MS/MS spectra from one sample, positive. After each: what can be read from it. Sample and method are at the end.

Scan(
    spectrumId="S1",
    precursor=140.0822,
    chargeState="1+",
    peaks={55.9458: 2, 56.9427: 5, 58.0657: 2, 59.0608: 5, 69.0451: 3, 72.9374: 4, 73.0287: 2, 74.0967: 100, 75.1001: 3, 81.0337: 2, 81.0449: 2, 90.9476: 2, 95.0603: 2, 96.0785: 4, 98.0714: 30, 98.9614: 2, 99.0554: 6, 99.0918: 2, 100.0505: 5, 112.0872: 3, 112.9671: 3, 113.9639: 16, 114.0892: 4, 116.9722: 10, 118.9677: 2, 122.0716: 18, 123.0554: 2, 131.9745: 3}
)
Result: Composition C6H10N3O+; not identified further. This scan alone may not settle the call. Eluted at 6.6 min.

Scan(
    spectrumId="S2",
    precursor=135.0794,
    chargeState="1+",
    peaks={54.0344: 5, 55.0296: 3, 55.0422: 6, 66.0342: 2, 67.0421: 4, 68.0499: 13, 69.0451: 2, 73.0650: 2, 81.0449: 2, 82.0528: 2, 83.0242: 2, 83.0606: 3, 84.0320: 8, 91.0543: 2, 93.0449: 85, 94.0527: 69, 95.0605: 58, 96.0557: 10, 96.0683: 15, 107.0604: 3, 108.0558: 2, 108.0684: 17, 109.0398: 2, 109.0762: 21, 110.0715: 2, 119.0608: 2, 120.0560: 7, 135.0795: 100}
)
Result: Mass differences fit HCN to 108.0684. Low-mass fragments fit 120.0560 C6H6N3+, 96.0557 C4H6N3+, 95.0605 C5H7N2+, 93.0449 C5H5N2+, 68.0499 C4H6N+. Eluted at 6.7 min.

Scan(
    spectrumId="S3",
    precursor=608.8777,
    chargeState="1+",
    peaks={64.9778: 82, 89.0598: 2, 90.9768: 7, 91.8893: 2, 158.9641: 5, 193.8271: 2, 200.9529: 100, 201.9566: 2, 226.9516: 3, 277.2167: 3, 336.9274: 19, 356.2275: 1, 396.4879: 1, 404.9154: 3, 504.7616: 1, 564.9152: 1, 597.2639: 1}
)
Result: Reads as inorganic or metal-containing ion. Confidence 0.80. Eluted at 6.6 min.

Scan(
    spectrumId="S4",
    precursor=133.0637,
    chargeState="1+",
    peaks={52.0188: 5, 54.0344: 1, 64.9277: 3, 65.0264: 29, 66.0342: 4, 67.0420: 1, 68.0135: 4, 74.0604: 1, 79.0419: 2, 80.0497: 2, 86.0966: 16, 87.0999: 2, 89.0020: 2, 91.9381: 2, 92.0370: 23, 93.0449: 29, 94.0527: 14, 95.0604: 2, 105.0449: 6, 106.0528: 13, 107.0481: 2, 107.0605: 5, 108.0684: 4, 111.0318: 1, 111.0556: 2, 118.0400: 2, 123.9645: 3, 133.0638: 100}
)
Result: Mass differences fit HCN to 106.0528. Low-mass fragments fit 118.0400 C6H4N3+, 105.0449 C6H5N2+, 93.0449 C5H5N2+, 86.0966 C5H12N+, 66.0342 C4H4N+. Possible markers: 86.0966 (leucine or isoleucine immonium). Eluted at 6.9 min.

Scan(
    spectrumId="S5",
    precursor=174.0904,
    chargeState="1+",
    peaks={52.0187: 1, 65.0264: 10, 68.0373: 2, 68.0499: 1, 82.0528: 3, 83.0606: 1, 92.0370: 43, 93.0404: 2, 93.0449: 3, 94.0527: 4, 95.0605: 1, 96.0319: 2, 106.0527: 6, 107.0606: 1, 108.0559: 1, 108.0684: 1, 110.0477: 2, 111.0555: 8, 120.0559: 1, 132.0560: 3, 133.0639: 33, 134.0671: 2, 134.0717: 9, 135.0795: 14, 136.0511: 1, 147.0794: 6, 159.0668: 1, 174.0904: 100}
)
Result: Mass differences fit HCN to 147.0794. Low-mass fragments fit 134.0717 C7H8N3+, 132.0560 C7H6N3+. Eluted at 7.0 min.

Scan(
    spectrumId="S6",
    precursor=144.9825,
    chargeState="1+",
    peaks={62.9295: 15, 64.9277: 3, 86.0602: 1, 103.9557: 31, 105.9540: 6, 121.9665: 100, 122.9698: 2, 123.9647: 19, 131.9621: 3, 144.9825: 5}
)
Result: Reads as inorganic or metal-containing ion. Confidence 0.80. Eluted at 6.7 min.

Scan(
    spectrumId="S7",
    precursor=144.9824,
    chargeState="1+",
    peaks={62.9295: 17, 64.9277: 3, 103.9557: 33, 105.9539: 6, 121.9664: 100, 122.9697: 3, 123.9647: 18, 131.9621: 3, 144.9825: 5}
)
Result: Reads as inorganic or metal-containing ion. Confidence 0.80. Eluted at 6.5 min.

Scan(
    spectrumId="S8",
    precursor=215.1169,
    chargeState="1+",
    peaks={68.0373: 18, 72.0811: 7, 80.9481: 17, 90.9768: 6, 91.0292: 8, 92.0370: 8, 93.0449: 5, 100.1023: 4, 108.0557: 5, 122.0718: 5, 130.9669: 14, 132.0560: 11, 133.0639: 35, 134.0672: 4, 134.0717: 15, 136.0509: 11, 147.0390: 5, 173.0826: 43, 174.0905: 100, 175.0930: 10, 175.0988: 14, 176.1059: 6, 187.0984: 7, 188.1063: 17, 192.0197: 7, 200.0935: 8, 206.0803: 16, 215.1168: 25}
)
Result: Mass differences fit HCN to 188.1063. Low-mass fragments fit 173.0826 C9H9N4+, 93.0449 C5H5N2+, 91.0292 C5H3N2+, 72.0811 C4H10N+. Eluted at 6.9 min.

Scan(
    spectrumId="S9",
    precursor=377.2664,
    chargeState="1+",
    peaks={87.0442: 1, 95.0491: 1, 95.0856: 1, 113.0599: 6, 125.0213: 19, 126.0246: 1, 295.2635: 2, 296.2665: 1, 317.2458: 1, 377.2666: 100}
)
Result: Tentatively Persenone B, CCCCCCCCCCCCCC=CC(=O)CC(O)COC(C)=O or a related isomer (C21H38O4, [M+Na]+). Confidence 0.55. Eluted at 6.8 min.
Annotated peaks: 377.2666: C21H38NaO4+ (precursor); 317.2458: C19H34NaO2+ loss of C2H4O2; 295.2635: C19H35O2+ loss of C2H3NaO2; 125.0213: C4H6NaO3+; 113.0599: C6H9O2+; 87.0442: C4H7O2+
Ranked candidates for C21H38O4 [M+Na]+: Persenone B, CCCCCCCCCCCCCC=CC(=O)CC(O)COC(C)=O (0.55); other (0.45)

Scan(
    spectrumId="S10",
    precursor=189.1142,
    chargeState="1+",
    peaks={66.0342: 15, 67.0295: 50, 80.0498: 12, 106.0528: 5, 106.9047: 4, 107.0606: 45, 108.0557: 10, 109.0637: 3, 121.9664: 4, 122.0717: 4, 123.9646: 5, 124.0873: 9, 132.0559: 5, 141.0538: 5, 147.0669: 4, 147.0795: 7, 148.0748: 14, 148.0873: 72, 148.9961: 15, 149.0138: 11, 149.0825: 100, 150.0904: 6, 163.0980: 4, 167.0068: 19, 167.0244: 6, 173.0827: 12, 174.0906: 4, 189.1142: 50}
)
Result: Ion formula probably C10H13N4+. Confidence 0.69. Eluted at 6.7 min.
Annotated peaks: 189.1142: C10H13N4+ (precursor); 173.0827: C9H9N4+ loss of CH4; 149.0825: C7H9N4+ loss of C3H4; 148.0873: C8H10N3+ loss of C2H3N; 148.0748: C7H8N4+•; 132.0559: C7H6N3+ loss of C3H7N; 124.0873: C6H10N3+ loss of C4H3N; 122.0717: C6H8N3+ loss of C4H5N; 108.0557: C5H6N3+ loss of C5H7N; 107.0606: C6H7N2+ loss of C4H6N2; 80.0498: C5H6N+; 67.0295: C3H3N2+; 66.0342: C4H4N+

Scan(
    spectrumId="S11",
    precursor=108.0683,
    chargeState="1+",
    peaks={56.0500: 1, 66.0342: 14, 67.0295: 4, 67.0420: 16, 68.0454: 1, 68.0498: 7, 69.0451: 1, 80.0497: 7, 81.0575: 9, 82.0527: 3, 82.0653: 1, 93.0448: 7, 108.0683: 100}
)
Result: Mass differences fit HCN to 81.0575. Low-mass fragments fit 93.0448 C5H5N2+, 80.0497 C5H6N+, 69.0451 C3H5N2+, 68.0498 C4H6N+, 67.0295 C3H3N2+, 66.0342 C4H4N+. Eluted at 7.0 min.

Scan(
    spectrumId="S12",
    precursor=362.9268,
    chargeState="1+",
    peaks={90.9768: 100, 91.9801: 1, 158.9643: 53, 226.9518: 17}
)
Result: Likely salt cluster ion: C5H5O10Na6+. Confidence 0.94. Eluted at 7.0 min.

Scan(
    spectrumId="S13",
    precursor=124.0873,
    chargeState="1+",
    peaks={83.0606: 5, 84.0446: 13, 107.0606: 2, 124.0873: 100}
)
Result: Composition C6H10N3+; not identified further. Eluted at 6.6 min.

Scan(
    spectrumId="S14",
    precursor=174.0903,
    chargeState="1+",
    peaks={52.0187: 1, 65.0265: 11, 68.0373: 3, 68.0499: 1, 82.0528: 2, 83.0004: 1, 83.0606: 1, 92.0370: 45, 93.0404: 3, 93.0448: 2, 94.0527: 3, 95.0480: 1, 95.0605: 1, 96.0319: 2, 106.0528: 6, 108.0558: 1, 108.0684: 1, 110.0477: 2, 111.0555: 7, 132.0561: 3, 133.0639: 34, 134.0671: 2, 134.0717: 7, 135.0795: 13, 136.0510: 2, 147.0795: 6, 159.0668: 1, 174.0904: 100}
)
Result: Mass differences fit HCN to 147.0795. Low-mass fragments fit 134.0717 C7H8N3+, 132.0561 C7H6N3+. Eluted at 6.8 min.

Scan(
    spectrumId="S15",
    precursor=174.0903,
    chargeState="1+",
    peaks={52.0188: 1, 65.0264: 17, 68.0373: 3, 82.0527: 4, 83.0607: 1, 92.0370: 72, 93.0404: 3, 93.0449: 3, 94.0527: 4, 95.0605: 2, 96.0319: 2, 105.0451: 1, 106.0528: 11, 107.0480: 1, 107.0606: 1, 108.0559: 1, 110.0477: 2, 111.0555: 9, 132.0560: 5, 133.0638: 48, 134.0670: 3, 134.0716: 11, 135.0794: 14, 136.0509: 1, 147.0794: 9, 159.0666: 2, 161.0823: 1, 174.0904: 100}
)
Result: Mass differences fit HCN to 147.0794. Low-mass fragments fit 134.0716 C7H8N3+, 132.0560 C7H6N3+. Eluted at 6.6 min.

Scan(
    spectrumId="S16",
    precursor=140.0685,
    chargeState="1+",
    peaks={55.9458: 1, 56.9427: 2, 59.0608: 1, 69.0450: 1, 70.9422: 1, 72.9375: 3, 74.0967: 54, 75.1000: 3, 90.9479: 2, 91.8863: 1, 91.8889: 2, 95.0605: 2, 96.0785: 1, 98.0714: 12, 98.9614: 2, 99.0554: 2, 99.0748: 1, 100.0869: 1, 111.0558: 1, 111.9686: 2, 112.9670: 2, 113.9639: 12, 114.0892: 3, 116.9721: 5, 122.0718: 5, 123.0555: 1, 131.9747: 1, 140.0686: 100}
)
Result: Low-mass fragments fit 98.0714 C4H8N3+. Eluted at 6.5 min.

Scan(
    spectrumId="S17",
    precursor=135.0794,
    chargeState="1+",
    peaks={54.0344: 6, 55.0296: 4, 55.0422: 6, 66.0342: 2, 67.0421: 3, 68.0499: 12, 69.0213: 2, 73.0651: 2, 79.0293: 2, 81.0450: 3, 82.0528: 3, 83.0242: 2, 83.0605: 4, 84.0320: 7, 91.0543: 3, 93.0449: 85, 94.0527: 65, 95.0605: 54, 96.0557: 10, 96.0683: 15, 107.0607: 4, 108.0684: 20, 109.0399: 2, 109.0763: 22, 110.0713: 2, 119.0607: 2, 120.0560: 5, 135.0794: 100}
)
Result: Mass differences fit HCN to 108.0684. Low-mass fragments fit 120.0560 C6H6N3+, 96.0557 C4H6N3+, 95.0605 C5H7N2+, 93.0449 C5H5N2+, 68.0499 C4H6N+. Eluted at 6.8 min.

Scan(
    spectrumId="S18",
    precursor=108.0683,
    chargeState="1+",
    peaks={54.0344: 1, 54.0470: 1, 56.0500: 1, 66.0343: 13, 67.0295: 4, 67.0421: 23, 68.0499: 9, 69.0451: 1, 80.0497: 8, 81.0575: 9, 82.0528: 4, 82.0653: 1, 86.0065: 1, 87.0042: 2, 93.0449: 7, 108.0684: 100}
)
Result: Mass differences fit HCN to 81.0575. Low-mass fragments fit 93.0449 C5H5N2+, 80.0497 C5H6N+, 69.0451 C3H5N2+, 68.0499 C4H6N+, 67.0295 C3H3N2+, 66.0343 C4H4N+. Eluted at 6.6 min.

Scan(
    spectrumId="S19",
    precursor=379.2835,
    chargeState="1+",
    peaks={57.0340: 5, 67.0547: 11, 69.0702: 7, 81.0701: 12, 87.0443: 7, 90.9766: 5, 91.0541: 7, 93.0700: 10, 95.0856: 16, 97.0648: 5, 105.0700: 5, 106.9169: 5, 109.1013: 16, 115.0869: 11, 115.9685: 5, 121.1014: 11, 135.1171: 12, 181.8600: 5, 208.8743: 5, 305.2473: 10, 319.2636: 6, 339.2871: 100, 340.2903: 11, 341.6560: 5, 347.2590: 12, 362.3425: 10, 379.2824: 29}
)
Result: Ion formula probably C23H39O4+. This scan alone may not settle the call. Eluted at 6.4 min.

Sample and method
Organism or sample type: Homo sapiens
Instrument: Q Exactive
Study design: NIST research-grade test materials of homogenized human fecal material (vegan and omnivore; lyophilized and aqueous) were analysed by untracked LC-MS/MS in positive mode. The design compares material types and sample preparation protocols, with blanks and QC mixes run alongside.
Treatment: omnivore diet
Method: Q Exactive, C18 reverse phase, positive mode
Material form: lyophilized
Extract: methanol-water (1:1)
Material: feces
Title: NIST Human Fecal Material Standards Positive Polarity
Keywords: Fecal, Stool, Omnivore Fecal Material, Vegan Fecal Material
